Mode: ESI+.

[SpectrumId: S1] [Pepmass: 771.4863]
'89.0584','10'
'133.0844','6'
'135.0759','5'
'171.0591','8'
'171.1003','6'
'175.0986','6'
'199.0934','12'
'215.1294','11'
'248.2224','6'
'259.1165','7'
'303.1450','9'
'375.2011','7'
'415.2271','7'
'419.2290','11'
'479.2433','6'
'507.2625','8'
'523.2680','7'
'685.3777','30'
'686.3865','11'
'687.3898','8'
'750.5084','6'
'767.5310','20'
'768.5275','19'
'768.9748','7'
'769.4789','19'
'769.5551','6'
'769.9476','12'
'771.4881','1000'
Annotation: Best ion formula, uncertain: C41H71O13+. This scan alone may not settle the call. Elutes at 369 s.

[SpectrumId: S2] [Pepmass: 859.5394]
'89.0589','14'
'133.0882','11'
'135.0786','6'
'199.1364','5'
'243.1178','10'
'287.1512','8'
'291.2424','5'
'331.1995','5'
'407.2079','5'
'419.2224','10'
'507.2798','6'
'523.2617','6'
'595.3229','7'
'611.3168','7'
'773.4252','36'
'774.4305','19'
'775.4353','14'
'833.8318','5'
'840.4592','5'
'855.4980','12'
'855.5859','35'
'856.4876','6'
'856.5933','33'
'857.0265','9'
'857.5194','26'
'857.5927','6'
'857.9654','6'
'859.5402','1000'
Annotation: Best ion formula, uncertain: C43H80NaO15+. This scan alone may not settle the call. Elutes at 369 s.

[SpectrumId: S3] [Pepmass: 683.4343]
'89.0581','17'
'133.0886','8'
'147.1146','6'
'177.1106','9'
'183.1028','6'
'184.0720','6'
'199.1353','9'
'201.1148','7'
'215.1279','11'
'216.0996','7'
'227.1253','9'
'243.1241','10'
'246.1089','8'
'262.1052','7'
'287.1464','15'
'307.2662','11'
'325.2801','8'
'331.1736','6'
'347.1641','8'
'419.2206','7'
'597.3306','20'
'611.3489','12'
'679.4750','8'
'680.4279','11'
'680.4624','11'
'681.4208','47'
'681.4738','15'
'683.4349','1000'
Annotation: Best ion formula, uncertain: C37H63O11+. This scan alone may not settle the call. Elutes at 369 s.

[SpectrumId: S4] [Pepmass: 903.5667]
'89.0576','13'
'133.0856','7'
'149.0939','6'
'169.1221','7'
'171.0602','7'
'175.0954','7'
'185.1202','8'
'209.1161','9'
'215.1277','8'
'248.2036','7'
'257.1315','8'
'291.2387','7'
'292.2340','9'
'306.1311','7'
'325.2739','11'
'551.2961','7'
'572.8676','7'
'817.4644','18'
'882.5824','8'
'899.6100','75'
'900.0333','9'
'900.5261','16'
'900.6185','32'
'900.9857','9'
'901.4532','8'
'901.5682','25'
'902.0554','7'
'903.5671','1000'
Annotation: By mass alone: 169.1221 C10H17O2+, 133.0856 C6H13O3+. Elutes at 369 s.

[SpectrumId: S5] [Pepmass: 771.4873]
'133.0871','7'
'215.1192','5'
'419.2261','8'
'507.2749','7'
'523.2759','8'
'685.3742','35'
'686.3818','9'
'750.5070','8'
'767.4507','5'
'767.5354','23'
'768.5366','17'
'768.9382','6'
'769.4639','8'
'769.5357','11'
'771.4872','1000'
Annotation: Best ion formula, uncertain: C41H71O13+. This scan alone may not settle the call. Elutes at 370 s.

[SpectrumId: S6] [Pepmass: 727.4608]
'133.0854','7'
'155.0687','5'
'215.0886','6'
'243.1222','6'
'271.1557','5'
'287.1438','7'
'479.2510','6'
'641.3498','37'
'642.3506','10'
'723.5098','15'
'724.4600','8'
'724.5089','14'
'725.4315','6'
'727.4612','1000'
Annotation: Best ion formula, uncertain: C39H67O12+. This scan alone may not settle the call. Elutes at 371 s.

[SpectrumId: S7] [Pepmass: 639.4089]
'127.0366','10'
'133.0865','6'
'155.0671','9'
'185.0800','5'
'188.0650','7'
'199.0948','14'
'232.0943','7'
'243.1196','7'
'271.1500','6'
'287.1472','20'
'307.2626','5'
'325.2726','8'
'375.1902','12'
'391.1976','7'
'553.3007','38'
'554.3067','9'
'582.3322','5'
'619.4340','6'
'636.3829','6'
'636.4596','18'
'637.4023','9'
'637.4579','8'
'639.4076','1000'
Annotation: Composition C35H59O10+; not identified further. This scan alone may not settle the call. Elutes at 371 s.

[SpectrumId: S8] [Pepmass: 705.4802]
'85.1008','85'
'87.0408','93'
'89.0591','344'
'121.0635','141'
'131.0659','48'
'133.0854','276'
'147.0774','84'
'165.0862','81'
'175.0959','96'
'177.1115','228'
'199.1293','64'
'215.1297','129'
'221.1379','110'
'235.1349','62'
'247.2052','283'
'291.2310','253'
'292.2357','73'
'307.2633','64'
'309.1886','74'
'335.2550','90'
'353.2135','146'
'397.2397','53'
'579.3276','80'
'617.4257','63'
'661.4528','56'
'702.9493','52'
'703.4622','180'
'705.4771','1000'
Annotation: Best ion formula, uncertain: C37H69O12+. (p = 0.67). Elutes at 371 s.
Peak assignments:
  705.4771 precursor
  661.4528 C35H65O11+ (loss of C2H4O)
  617.4257 C33H61O10+ (loss of C4H8O2)
  307.2633 C20H35O2+
  291.2310 C19H31O2+
  247.2052 C17H27O+
  221.1379 C10H21O5+
  177.1115 C8H17O4+
  175.0959 C8H15O4+
  133.0854 C6H13O3+
  89.0591 C4H9O2+
  85.1008 C6H13+
Ranked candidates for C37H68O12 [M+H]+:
  CCCCCCCCCc1ccc(OCCOCCOCCOCCOCCOCCOCCOCCOCCOCCOCCO)cc1 0.34
  CCCCCCC(C)(C)c1ccc(OCCOCCOCCOCCOCCOCCOCCOCCOCCOCCOCCO)cc1 0.10
  none of these 0.56

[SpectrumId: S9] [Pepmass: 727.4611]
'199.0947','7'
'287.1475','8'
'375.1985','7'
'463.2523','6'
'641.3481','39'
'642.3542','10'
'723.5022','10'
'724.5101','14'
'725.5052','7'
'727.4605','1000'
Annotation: Best ion formula, uncertain: C39H67O12+. This scan alone may not settle the call. Elutes at 371 s.

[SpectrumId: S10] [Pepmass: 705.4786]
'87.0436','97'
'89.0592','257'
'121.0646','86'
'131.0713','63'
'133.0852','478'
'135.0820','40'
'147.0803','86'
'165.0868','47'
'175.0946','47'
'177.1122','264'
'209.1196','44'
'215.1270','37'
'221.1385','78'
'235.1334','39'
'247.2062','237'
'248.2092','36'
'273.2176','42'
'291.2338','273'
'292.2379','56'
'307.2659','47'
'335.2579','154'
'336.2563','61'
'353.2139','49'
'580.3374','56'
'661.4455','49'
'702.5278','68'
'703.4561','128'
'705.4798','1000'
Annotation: Best ion formula, uncertain: C37H69O12+. (p = 0.67). Elutes at 372 s.
Peak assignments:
  705.4798 precursor
  335.2579 C21H35O3+
  247.2062 C17H27O+
  235.1334 C14H19O3+
  221.1385 C10H21O5+
  215.1270 C11H19O4+
  177.1122 C8H17O4+
  147.0803 C10H11O+
  133.0852 C6H13O3+
  121.0646 C8H9O+
  89.0592 C4H9O2+
  87.0436 C4H7O2+
Ranked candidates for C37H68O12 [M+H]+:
  CCCCCCCCCc1ccc(OCCOCCOCCOCCOCCOCCOCCOCCOCCOCCOCCO)cc1 0.34
  CCCCCCC(C)(C)c1ccc(OCCOCCOCCOCCOCCOCCOCCOCCOCCOCCOCCO)cc1 0.10
  none of these 0.56

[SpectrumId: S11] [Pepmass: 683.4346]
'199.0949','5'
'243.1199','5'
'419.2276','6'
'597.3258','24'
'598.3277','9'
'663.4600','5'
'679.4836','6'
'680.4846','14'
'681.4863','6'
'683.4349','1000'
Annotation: Best ion formula, uncertain: C37H63O11+. This scan alone may not settle the call. Elutes at 372 s.

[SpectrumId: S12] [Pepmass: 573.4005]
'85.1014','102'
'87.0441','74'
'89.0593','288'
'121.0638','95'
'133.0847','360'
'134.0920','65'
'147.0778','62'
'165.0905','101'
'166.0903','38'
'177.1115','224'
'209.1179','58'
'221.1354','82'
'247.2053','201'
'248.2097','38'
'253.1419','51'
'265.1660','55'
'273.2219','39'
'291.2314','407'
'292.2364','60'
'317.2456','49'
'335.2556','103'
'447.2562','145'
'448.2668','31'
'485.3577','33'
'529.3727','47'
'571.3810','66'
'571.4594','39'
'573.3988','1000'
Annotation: Ion C31H57O9+, likely [M+H]+ of C31H56O9; structure open. (p = 0.80). Elutes at 374 s.
Peak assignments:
  573.3988 precursor
  529.3727 C29H53O8+ (loss of C2H4O)
  447.2562 C22H39O9+
  291.2314 C19H31O2+
  273.2219 C19H29O+
  247.2053 C17H27O+
  209.1179 C12H17O3+
  165.0905 C10H13O2+
  121.0638 C8H9O+
  87.0441 C4H7O2+
  85.1014 C6H13+
Ranked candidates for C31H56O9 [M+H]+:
  CCCCCCC(C)(C)c1ccc(OCCOCCOCCOCCOCCOCCOCCOCCO)cc1 0.18
  CCCCCCCCCc1ccc(OCCOCCOCCOCCOCCOCCOCCOCCO)cc1 0.15
  none of these 0.67

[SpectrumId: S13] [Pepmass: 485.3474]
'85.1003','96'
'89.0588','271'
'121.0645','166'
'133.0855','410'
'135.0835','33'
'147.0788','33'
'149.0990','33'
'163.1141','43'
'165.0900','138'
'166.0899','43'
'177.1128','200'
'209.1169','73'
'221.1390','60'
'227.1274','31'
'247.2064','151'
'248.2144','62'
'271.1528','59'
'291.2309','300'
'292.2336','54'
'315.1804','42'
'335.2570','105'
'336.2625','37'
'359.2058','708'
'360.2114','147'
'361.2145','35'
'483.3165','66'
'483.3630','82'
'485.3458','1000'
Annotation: [M+H]+ of C27H48O7; a weak lead is CCCCCCCCCc1ccc(OCCOCCOCCOCCOCCOCCO)cc1 or something close to it. Likely class: Benzene and substituted derivatives. (p = 0.50). Elutes at 376 s.
Peak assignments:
  485.3458 precursor
  359.2058 C18H31O7+
  335.2570 C21H35O3+
  315.1804 C16H27O6+
  291.2309 C19H31O2+
  271.1528 C14H23O5+
  227.1274 C12H19O4+
  209.1169 C12H17O3+
  165.0900 C10H13O2+
  121.0645 C8H9O+
  85.1003 C6H13+
Ranked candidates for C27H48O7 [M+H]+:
  CCCCCCCCCc1ccc(OCCOCCOCCOCCOCCOCCO)cc1 0.11
  CCCCCCC(C)(C)c1ccc(OCCOCCOCCOCCOCCOCCO)cc1 0.11
  none of these 0.78

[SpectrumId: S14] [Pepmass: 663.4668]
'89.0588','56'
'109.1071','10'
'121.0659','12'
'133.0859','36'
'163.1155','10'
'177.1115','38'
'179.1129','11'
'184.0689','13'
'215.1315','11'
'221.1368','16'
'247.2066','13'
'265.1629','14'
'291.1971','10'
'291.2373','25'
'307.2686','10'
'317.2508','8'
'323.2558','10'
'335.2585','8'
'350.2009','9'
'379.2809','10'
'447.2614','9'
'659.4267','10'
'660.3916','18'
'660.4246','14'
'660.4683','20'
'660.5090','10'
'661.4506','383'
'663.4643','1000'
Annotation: Best ion formula, uncertain: C33H68NaO11+. Another ion of the same compound would help confirm this. Elutes at 378 s.

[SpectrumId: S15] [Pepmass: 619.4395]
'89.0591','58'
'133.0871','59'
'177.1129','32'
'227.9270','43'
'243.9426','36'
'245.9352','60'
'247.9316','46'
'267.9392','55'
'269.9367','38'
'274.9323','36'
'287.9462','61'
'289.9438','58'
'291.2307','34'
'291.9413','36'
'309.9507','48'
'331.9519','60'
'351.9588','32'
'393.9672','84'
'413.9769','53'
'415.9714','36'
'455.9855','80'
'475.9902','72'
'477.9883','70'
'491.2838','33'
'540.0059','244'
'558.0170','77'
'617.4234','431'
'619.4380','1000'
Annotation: Best ion formula, uncertain: C31H64NaO10+. Another ion of the same compound would help confirm this. Elutes at 378 s.

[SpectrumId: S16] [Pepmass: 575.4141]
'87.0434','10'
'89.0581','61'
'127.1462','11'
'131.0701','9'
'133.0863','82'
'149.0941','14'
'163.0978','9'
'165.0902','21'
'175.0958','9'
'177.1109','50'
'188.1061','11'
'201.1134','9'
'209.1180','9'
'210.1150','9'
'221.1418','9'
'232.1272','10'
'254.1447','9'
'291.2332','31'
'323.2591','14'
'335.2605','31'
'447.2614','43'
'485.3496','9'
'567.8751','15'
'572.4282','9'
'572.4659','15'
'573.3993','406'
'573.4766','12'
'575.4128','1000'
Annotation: Best ion formula, uncertain: C29H60NaO9+. Another ion of the same compound would help confirm this. Elutes at 379 s.

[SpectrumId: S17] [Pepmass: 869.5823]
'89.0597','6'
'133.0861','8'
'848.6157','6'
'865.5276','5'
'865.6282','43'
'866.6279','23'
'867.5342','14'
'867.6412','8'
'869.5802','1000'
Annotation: Best ion formula, uncertain: C42H86NaO16+. Another ion of the same compound would help confirm this. Elutes at 379 s.

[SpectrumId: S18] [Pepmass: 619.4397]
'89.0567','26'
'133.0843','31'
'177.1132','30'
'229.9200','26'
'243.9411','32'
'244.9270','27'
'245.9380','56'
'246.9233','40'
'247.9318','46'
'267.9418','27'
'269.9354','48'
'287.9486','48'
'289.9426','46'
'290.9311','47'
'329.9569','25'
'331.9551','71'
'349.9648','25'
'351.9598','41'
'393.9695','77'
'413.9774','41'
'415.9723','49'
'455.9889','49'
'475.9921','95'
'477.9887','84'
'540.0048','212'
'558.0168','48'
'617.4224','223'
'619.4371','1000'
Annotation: Best ion formula, uncertain: C31H64NaO10+. Another ion of the same compound would help confirm this. Elutes at 380 s.

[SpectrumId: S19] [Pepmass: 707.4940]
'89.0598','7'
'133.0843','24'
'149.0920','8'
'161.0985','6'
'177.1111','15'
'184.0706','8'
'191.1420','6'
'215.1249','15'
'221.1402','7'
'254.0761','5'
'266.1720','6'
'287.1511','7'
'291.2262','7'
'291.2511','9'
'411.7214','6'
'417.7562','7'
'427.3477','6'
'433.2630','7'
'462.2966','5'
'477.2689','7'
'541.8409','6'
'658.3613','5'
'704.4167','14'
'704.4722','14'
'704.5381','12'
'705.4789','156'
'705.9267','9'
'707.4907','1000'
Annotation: Best ion formula, uncertain: C46H69NaO2P+. This scan alone may not settle the call. Elutes at 380 s.
